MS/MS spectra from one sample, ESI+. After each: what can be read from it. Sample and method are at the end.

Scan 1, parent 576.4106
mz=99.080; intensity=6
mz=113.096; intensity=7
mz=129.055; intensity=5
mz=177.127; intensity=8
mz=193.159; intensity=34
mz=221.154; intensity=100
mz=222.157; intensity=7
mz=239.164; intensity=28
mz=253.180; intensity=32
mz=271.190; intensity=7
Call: Likely formula C30H54O9 ([M+NH4]+, ion C30H58NO9+). Retention time: 634 s.
Peaks: 271.190: C15H27O4+; 253.180: C15H25O3+; 239.164: C14H23O3+; 221.154: C14H21O2+; 193.159: C13H21O+; 177.127: C12H17O+; 129.055: C6H9O3+; 113.096: C7H13O+; 99.080: C6H11O+

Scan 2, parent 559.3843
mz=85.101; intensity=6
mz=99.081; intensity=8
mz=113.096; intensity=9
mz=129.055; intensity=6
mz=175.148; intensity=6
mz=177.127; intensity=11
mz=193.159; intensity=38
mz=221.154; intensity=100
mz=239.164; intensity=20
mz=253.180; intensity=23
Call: Best ion formula, uncertain: C30H55O9+. This ion alone may not settle the call. Retention time: 634 s.
Peaks: 253.180: C15H25O3+; 239.164: C14H23O3+; 221.154: C14H21O2+; 193.159: C13H21O+; 177.127: C12H17O+; 175.148: C13H19+; 129.055: C6H9O3+; 113.096: C7H13O+; 99.081: C6H11O+; 85.101: C6H13+

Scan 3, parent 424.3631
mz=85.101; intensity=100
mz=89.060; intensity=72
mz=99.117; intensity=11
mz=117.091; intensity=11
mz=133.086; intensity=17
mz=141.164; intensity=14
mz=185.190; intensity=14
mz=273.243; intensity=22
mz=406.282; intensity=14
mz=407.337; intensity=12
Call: Likely Laureth-5, CCCCCCCCCCCCOCCOCCOCCOCCOCCO or a close isomer (C22H46O6, [M+NH4]+). Retention time: 651 s.
Peaks: 407.337: C22H47O6+ (NH3 lost); 185.190: C12H25O+; 141.164: C10H21+; 117.091: C6H13O2+; 99.117: C7H15+; 85.101: C6H13+

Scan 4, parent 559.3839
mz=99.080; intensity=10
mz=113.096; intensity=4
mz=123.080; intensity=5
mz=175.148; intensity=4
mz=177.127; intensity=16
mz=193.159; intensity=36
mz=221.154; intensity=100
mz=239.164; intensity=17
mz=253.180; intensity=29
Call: Tentative formulas, best first: C30H55O9+ (score 0.85, explains 100%). The first would be C30H54O9 as [M+H]+. Under C30H55O9+: peaks explained: 253.180 C15H25O3+, 239.164 C14H23O3+, 221.154 C14H21O2+, 193.159 C13H21O+, 177.127 C12H17O+, 175.148 C13H19+, 123.080 C8H11O+, 113.096 C7H13O+, 99.080 C6H11O+. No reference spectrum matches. Retention time: 649 s.

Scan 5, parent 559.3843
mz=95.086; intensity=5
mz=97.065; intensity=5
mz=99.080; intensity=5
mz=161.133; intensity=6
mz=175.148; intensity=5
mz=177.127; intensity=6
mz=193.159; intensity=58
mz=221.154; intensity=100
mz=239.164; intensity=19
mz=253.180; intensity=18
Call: Tentatively Anapoe-X-114, CC(C)(C)CC(C)(C)c1ccc(OCCOCCOCCOCCOCCOCCOCCOCCO)cc1 (C30H54O9, [M+H]+). Class: Benzene and substituted derivatives. A better scan would help confirm this. Retention time: 624 s.
Possible structures for C30H54O9 [M+H]+ (probability): Anapoe-X-114, CC(C)(C)CC(C)(C)c1ccc(OCCOCCOCCOCCOCCOCCOCCOCCO)cc1: 0.61; not listed: 0.39
Peaks: 253.180: C15H25O3+; 239.164: C14H23O3+; 221.154: C14H21O2+; 193.159: C13H21O+; 177.127: C12H17O+; 175.148: C13H19+; 161.133: C12H17+; 99.080: C6H11O+; 97.065: C6H9O+; 95.086: C7H11+

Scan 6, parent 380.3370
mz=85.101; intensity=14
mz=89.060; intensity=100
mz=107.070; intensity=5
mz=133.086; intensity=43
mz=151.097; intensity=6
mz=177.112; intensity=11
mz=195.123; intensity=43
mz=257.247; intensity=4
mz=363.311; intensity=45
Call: Likely 3,6,9,12-Tetraoxatetracosan-1-ol, CCCCCCCCCCCCOCCOCCOCCOCCO or a close isomer (C20H42O5, [M+NH4]+). Class: Organooxygen compounds. Retention time: 660 s.
Possible structures for C20H42O5 [M+NH4]+ (probability): 3,6,9,12-Tetraoxatetracosan-1-ol, CCCCCCCCCCCCOCCOCCOCCOCCO: 0.83; 2-[2-[2-[2-(3-methylundecoxy)ethoxy]ethoxy]ethoxy]ethanol, CCCCCCCCC(C)CCOCCOCCOCCOCCO: 0.06; not listed: 0.11
Peaks: 363.311: C20H43O5+ (NH3 lost); 195.123: C8H19O5+; 151.097: C6H15O4+; 107.070: C4H11O3+; 85.101: C6H13+

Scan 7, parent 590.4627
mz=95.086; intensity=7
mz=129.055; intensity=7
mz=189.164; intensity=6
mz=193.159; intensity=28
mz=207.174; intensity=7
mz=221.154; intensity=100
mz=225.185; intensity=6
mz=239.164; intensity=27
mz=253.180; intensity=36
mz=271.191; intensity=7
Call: Tentative formulas, best first: C32H64NO8+ (score 0.87, explains 96%). The first would be C32H60O8 as [M+NH4]+. Under C32H64NO8+: main product ions: 271.191 C15H27O4+, 253.180 C15H25O3+, 239.164 C14H23O3+, 225.185 C14H25O2+, 221.154 C14H21O2+, 207.174 C14H23O+, 193.159 C13H21O+, 189.164 C14H21+, 129.055 C6H9O3+, 95.086 C7H11+. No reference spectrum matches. Retention time: 657 s.

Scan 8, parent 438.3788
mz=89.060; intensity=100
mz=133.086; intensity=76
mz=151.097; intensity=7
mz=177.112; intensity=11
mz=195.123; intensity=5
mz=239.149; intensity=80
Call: Likely formula C23H48O6 ([M+NH4]+, ion C23H52NO6+). Class: Organooxygen compounds. Retention time: 668 s.
Possible structures for C23H48O6 [M+NH4]+ (probability): 2-[2-[2-[2-(2-tridecoxyethoxy)ethoxy]ethoxy]ethoxy]ethanol, CCCCCCCCCCCCCOCCOCCOCCOCCOCCO: 0.20; CCCCCCCCCCCC(C)OCCOCCOCCOCCOCCO (in silico): 0.11; not listed: 0.69
Peaks: 239.149: C10H23O6+; 195.123: C8H19O5+; 151.097: C6H15O4+

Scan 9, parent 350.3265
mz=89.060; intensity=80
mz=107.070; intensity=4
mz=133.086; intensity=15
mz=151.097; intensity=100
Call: Tentatively 2-[2-(2-tridecoxyethoxy)ethoxy]ethanol, CCCCCCCCCCCCCOCCOCCOCCO or a related isomer (C19H40O4, [M+NH4]+). Class: Organooxygen compounds. Retention time: 669 s.
Possible structures for C19H40O4 [M+NH4]+ (probability): 2-[2-(2-tridecoxyethoxy)ethoxy]ethanol, CCCCCCCCCCCCCOCCOCCOCCO: 0.50; 2-[2-(2-tridecan-2-yloxyethoxy)ethoxy]ethanol, CCCCCCCCCCCC(C)OCCOCCOCCO: 0.09; not listed: 0.41
Peaks: 151.097: C6H15O4+; 107.070: C4H11O3+

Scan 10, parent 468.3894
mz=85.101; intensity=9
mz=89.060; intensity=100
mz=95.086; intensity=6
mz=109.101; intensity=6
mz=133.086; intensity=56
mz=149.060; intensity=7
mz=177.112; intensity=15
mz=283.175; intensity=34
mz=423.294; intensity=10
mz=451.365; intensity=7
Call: Likely formula C24H50O7 ([M+NH4]+, ion C24H54NO7+). Class: Organooxygen compounds. Retention time: 662 s.
Possible structures for C24H50O7 [M+NH4]+ (probability): Hexaethylene glycol monododecyl ether, CCCCCCCCCCCCOCCOCCOCCOCCOCCOCCO: 0.38; CCCCCCCCCCC(C)OCCOCCOCCOCCOCCOCCO (in silico): 0.05; not listed: 0.57
Peaks: 283.175: C12H27O7+; 149.060: C9H9O2+; 109.101: C8H13+; 95.086: C7H11+; 85.101: C6H13+

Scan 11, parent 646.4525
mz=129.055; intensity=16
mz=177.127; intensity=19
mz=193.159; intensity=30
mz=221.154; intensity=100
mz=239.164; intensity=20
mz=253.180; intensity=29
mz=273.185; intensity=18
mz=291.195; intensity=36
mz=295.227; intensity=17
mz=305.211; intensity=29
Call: Tentative formulas, best first: C34H64NO10+ (score 0.77, explains 100%). The first would be C34H60O10 as [M+NH4]+. Under C34H64NO10+: peaks explained: 305.211 C19H29O3+, 295.227 C18H31O3+, 291.195 C18H27O3+, 273.185 C18H25O2+, 253.180 C15H25O3+, 239.164 C14H23O3+, 221.154 C14H21O2+, 193.159 C13H21O+, 177.127 C12H17O+, 129.055 C6H9O3+. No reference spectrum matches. Retention time: 633 s.

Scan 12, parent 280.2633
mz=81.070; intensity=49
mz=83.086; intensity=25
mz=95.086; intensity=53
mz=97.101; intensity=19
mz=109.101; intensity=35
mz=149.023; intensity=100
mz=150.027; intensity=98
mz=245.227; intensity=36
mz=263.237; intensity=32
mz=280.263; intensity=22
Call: The ion is C18H34NO+. Retention time: 641 s.
Peaks: 280.263: C18H34NO+ (precursor); 263.237: C18H31O+ (NH3 lost); 245.227: C18H29+ (H2O + NH3 lost); 109.101: C8H13+; 97.101: C7H13+; 95.086: C7H11+; 83.086: C6H11+; 81.070: C6H9+

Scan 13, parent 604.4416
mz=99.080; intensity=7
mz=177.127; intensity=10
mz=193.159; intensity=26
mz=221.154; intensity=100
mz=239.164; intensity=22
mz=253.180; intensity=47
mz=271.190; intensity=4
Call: Likely formula C32H58O9 ([M+NH4]+, ion C32H62NO9+). Retention time: 649 s.
Peaks: 271.190: C15H27O4+; 253.180: C15H25O3+; 239.164: C14H23O3+; 221.154: C14H21O2+; 193.159: C13H21O+; 177.127: C12H17O+; 99.080: C6H11O+

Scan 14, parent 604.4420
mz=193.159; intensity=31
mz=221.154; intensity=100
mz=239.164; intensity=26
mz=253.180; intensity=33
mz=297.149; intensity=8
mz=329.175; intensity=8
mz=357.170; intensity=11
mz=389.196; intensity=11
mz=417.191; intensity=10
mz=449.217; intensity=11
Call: Best ion formula, uncertain: C32H62NO9+. Retention time: 624 s.
Peaks: 329.175: C20H25O4+; 297.149: C19H21O3+; 253.180: C15H25O3+; 239.164: C14H23O3+; 221.154: C14H21O2+; 193.159: C13H21O+

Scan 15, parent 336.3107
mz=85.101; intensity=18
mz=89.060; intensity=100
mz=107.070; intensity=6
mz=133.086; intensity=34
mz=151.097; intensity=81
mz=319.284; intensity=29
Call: Likely Triethylene Glycol Monododecyl Ether, CCCCCCCCCCCCOCCOCCOCCO or a close isomer (C18H38O4, [M+NH4]+). Class: Organooxygen compounds. Retention time: 660 s.
Possible structures for C18H38O4 [M+NH4]+ (probability): Triethylene Glycol Monododecyl Ether, CCCCCCCCCCCCOCCOCCOCCO: 0.72; 2-[2-[2-(10-methylundecoxy)ethoxy]ethoxy]ethanol, CC(C)CCCCCCCCCOCCOCCOCCO: 0.06; 2-[2-[2-(3-methylundecoxy)ethoxy]ethoxy]ethanol, CCCCCCCCC(C)CCOCCOCCOCCO: 0.05; 2-[2-[2-(9-methylundecoxy)ethoxy]ethoxy]ethanol, CCC(C)CCCCCCCCOCCOCCOCCO: 0.04; 2-[2-[2-(5-methylundecoxy)ethoxy]ethoxy]ethanol, CCCCCCC(C)CCCCOCCOCCOCCO: 0.03; not listed: 0.10
Peaks: 319.284: C18H39O4+ (NH3 lost); 151.097: C6H15O4+; 107.070: C4H11O3+; 85.101: C6H13+

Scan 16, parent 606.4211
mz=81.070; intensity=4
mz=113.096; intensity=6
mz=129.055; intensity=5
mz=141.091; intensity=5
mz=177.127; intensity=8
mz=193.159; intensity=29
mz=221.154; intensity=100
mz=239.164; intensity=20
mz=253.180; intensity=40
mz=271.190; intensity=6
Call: Likely formula C31H56O10 ([M+NH4]+, ion C31H60NO10+). A better scan would help confirm this. Retention time: 629 s.
Peaks: 271.190: C15H27O4+; 253.180: C15H25O3+; 239.164: C14H23O3+; 221.154: C14H21O2+; 193.159: C13H21O+; 177.127: C12H17O+; 141.091: C8H13O2+; 129.055: C6H9O3+; 113.096: C7H13O+; 81.070: C6H9+

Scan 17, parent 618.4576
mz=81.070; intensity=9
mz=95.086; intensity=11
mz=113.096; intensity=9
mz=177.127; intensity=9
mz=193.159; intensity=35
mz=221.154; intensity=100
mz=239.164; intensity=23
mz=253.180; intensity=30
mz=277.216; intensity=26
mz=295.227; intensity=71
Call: Best ion formula, uncertain: C33H64NO9+. Retention time: 636 s.
Peaks: 295.227: C18H31O3+; 277.216: C18H29O2+; 253.180: C15H25O3+; 239.164: C14H23O3+; 221.154: C14H21O2+; 193.159: C13H21O+; 177.127: C12H17O+; 113.096: C7H13O+; 95.086: C7H11+; 81.070: C6H9+

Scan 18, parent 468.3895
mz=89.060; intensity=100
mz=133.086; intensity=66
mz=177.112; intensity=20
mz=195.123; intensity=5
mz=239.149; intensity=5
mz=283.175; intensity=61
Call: Likely formula C24H50O7 ([M+NH4]+, ion C24H54NO7+). Class: Organooxygen compounds. Retention time: 655 s.
Possible structures for C24H50O7 [M+NH4]+ (probability): Hexaethylene glycol monododecyl ether, CCCCCCCCCCCCOCCOCCOCCOCCOCCOCCO: 0.38; CCCCCCCCCCC(C)OCCOCCOCCOCCOCCOCCO (in silico): 0.05; not listed: 0.57
Peaks: 283.175: C12H27O7+; 239.149: C10H23O6+; 195.123: C8H19O5+

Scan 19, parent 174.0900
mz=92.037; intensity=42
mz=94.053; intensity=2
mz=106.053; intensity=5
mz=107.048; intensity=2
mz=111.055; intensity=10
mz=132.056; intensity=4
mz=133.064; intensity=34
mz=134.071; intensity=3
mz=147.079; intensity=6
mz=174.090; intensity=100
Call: Mass differences fit HCN to 147.079. Small ions: 134.071 C7H8N3+, 132.056 C7H6N3+. No confident formula. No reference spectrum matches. Retention time: 662 s.

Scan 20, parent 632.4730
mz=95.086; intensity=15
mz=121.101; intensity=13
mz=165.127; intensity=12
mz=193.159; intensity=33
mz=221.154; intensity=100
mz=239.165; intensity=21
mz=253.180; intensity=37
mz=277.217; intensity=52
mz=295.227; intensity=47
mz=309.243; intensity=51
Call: Best ion formula, uncertain: C34H66NO9+. Retention time: 670 s.
Peaks: 309.243: C19H33O3+; 295.227: C18H31O3+; 277.217: C18H29O2+; 253.180: C15H25O3+; 239.165: C14H23O3+; 221.154: C14H21O2+; 193.159: C13H21O+; 165.127: C11H17O+; 95.086: C7H11+

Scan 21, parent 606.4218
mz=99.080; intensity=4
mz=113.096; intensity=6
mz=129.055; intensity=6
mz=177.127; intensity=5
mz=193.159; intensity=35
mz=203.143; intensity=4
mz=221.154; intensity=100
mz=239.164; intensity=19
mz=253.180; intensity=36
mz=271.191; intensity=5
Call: Likely formula C31H56O10 ([M+NH4]+, ion C31H60NO10+). A better scan would help confirm this. Retention time: 622 s.
Peaks: 271.191: C15H27O4+; 253.180: C15H25O3+; 239.164: C14H23O3+; 221.154: C14H21O2+; 203.143: C14H19O+; 193.159: C13H21O+; 177.127: C12H17O+; 129.055: C6H9O3+; 113.096: C7H13O+; 99.080: C6H11O+

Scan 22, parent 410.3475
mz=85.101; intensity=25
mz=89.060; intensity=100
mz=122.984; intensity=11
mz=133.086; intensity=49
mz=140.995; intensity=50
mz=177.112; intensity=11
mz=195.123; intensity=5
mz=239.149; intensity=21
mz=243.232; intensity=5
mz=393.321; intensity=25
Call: Tentatively 2-[2-[2-[2-(2-undecoxyethoxy)ethoxy]ethoxy]ethoxy]ethanol, CCCCCCCCCCCOCCOCCOCCOCCOCCO or a related isomer (C21H44O6, [M+NH4]+). Class: Organooxygen compounds. Retention time: 645 s.
Possible structures for C21H44O6 [M+NH4]+ (probability): 2-[2-[2-[2-(2-undecoxyethoxy)ethoxy]ethoxy]ethoxy]ethanol, CCCCCCCCCCCOCCOCCOCCOCCOCCO: 0.64; CC(C)CCCCCCCCOCCOCCOCCOCCOCCO: 0.05; not listed: 0.31
Peaks: 393.321: C21H45O6+ (NH3 lost); 239.149: C10H23O6+; 195.123: C8H19O5+; 85.101: C6H13+

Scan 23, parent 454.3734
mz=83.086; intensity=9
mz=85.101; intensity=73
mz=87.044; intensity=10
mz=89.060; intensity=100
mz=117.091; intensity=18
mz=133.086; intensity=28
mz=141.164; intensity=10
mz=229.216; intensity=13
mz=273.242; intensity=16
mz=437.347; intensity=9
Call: Tentatively CCCCCCCCCCCOCCOCCOCCOCCOCCOCCO or a related isomer (C23H48O7, [M+NH4]+). Class: Organooxygen compounds. Retention time: 637 s.
Peaks: 437.347: C23H49O7+ (NH3 lost); 229.216: C14H29O2+; 141.164: C10H21+; 133.086: C6H13O3+; 117.091: C6H13O2+; 89.060: C4H9O2+; 87.044: C4H7O2+; 85.101: C6H13+; 83.086: C6H11+

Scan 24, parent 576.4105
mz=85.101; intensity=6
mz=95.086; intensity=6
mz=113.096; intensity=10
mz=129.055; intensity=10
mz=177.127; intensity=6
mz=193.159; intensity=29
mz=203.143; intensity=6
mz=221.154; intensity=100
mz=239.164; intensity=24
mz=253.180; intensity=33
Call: Likely formula C30H54O9 ([M+NH4]+, ion C30H58NO9+). Retention time: 622 s.
Peaks: 253.180: C15H25O3+; 239.164: C14H23O3+; 221.154: C14H21O2+; 203.143: C14H19O+; 193.159: C13H21O+; 177.127: C12H17O+; 129.055: C6H9O3+; 113.096: C7H13O+; 95.086: C7H11+; 85.101: C6H13+

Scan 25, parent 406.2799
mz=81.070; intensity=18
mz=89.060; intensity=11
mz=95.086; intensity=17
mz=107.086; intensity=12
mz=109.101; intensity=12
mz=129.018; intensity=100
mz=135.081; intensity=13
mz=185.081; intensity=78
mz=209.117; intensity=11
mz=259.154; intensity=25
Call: Best ion formula, uncertain: C20H40NO7+. A better scan would help confirm this. Retention time: 655 s.
Peaks: 259.154: C13H23O5+; 209.117: C12H17O3+; 185.081: C9H13O4+; 135.081: C9H11O+; 129.018: C5H5O4+; 109.101: C8H13+; 107.086: C8H11+; 95.086: C7H11+; 89.060: C4H9O2+; 81.070: C6H9+

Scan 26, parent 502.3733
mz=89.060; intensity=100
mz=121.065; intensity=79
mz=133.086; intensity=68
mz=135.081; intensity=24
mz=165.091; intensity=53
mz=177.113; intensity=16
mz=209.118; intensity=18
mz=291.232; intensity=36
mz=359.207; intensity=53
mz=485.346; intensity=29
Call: Tentatively CCCCCCCCCc1ccc(OCCOCCOCCOCCOCCOCCO)cc1 or a related isomer (C27H48O7, [M+NH4]+). Class: Benzene and substituted derivatives. Retention time: 652 s.
Possible structures for C27H48O7 [M+NH4]+ (probability): CCCCCCC(C)(C)c1ccc(OCCOCCOCCOCCOCCOCCO)cc1: 0.21; CCCCCCCCCc1ccc(OCCOCCOCCOCCOCCOCCO)cc1: 0.14; not listed: 0.65
Peaks: 485.346: C27H49O7+ (NH3 lost); 359.207: C18H31O7+; 209.118: C12H17O3+; 165.091: C10H13O2+; 135.081: C9H11O+; 121.065: C8H9O+

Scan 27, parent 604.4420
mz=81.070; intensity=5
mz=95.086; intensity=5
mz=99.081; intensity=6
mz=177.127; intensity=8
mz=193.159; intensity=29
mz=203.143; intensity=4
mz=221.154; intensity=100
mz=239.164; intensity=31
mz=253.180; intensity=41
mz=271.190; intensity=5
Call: Likely formula C32H58O9 ([M+NH4]+, ion C32H62NO9+). Retention time: 632 s.
Peaks: 271.190: C15H27O4+; 253.180: C15H25O3+; 239.164: C14H23O3+; 221.154: C14H21O2+; 203.143: C14H19O+; 193.159: C13H21O+; 177.127: C12H17O+; 99.081: C6H11O+; 95.086: C7H11+; 81.070: C6H9+

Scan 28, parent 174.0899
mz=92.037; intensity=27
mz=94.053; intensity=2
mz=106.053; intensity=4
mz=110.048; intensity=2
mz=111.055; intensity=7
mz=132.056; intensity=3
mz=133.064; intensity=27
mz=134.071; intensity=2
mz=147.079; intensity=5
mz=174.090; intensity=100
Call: Mass differences fit HCN to 147.079. Small ions: 134.071 C7H8N3+, 132.056 C7H6N3+. No confident formula. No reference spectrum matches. Retention time: 669 s.

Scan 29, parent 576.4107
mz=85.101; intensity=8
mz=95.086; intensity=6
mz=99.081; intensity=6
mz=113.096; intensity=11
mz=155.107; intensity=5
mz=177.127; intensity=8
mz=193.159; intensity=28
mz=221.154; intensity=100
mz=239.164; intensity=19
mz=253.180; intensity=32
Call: Likely formula C30H54O9 ([M+NH4]+, ion C30H58NO9+). Retention time: 646 s.
Peaks: 253.180: C15H25O3+; 239.164: C14H23O3+; 221.154: C14H21O2+; 193.159: C13H21O+; 177.127: C12H17O+; 155.107: C9H15O2+; 113.096: C7H13O+; 99.081: C6H11O+; 95.086: C7H11+; 85.101: C6H13+

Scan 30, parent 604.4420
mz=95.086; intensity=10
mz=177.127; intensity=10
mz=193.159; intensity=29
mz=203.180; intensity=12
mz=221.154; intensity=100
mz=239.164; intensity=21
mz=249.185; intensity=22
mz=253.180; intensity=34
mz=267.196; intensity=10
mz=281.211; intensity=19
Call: Best ion formula, uncertain: C32H62NO9+. Retention time: 655 s.
Peaks: 281.211: C17H29O3+; 267.196: C16H27O3+; 253.180: C15H25O3+; 249.185: C16H25O2+; 239.164: C14H23O3+; 221.154: C14H21O2+; 203.180: C15H23+; 193.159: C13H21O+; 177.127: C12H17O+; 95.086: C7H11+

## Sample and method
Source given for the study: environmental samples
Acquired on: Q Exactive
Study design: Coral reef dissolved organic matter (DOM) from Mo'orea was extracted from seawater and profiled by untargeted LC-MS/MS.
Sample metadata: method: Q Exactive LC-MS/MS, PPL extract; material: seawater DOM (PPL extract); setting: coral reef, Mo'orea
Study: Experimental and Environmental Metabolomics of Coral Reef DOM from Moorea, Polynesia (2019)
